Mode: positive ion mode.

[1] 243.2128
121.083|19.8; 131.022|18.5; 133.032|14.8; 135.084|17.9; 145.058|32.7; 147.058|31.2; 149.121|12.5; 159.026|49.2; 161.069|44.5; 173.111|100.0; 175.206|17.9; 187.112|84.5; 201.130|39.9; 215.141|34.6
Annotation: Ion formula probably C18H27+. This ion alone may not settle the call. Much of the strong signal is not assigned to this ion. Elutes at 22.0 min.

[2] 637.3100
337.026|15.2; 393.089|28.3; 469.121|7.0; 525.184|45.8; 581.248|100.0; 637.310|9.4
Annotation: Neutral losses: C4H8 to 581.248. Candidate ion formulas, none certain: C33H51O8P2+, score 0.22. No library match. Elutes at 22.1 min.

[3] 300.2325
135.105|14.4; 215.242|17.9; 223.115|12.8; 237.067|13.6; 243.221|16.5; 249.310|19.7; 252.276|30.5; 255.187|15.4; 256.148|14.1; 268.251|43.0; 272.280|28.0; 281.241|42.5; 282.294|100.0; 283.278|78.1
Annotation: Ion formula probably C18H31NNaO+. This ion alone may not settle the call. Elutes at 22.1 min.

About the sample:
Species: Mus musculus
Instrument: LTQ Orbitrap Velos
Preparation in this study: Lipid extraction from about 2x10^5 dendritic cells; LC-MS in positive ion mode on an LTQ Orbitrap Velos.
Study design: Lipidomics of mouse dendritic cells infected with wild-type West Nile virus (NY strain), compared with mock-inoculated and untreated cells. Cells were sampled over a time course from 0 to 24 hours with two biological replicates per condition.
Material: dendritic cells
Time: 8 h
Method: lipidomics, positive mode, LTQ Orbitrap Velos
Treatment: West Nile virus wild type (WNV-NY)
Data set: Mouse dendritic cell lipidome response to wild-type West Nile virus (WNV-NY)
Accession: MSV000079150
